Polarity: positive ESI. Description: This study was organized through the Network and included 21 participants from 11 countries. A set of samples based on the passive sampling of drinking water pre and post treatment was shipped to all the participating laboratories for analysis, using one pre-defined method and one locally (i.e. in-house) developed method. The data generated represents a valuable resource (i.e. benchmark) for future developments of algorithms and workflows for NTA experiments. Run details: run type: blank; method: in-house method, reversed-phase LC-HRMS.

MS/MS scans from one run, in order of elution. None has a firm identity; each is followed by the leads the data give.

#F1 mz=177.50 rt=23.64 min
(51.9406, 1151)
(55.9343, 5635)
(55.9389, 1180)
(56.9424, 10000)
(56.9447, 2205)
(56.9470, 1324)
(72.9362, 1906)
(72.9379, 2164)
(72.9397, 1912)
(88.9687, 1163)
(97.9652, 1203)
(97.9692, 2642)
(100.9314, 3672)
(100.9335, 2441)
Likely inorganic or metal-containing ion. This scan alone may not settle the call. Confidence 0.78.

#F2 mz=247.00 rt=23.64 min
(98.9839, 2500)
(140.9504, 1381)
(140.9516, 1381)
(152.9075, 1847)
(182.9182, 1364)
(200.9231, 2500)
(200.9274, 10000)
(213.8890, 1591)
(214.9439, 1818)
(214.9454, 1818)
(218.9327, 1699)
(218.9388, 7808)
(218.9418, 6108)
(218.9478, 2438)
Likely inorganic or metal-containing ion. Confidence 0.80.

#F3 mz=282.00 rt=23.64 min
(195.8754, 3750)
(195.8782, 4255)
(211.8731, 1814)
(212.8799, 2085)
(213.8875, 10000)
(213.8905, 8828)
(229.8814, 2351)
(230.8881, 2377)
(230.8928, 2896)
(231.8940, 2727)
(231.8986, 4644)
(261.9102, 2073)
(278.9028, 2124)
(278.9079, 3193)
Likely inorganic or metal-containing ion. Confidence 0.80.

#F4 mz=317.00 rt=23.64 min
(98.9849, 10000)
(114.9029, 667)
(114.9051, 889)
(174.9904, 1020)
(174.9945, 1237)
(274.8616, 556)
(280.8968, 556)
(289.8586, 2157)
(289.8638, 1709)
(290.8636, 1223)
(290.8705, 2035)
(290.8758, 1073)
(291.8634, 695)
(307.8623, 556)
Likely inorganic or metal-containing ion. Confidence 0.65.

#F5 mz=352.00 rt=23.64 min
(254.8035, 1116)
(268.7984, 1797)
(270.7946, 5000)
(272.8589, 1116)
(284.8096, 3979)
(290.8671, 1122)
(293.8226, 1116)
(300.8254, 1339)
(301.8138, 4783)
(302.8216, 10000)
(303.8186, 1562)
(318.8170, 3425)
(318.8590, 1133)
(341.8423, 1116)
Likely inorganic or metal-containing ion. Confidence 0.80.

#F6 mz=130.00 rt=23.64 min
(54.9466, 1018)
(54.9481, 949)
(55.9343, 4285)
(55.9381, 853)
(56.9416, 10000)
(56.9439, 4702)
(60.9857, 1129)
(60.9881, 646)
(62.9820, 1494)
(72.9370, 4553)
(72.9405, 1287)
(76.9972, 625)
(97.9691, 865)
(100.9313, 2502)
Likely inorganic or metal-containing ion. Confidence 0.80.

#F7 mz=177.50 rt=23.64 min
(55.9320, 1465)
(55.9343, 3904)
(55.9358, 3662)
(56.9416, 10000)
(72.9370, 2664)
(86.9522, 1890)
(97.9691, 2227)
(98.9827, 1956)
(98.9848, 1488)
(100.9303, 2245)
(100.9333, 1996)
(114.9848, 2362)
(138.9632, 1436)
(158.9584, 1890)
Likely inorganic or metal-containing ion. Confidence 0.80.

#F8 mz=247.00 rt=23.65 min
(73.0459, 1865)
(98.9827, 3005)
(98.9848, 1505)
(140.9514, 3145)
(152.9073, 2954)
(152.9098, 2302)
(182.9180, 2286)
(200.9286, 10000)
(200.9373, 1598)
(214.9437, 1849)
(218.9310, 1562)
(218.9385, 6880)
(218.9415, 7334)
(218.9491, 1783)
Likely inorganic or metal-containing ion. Confidence 0.80.
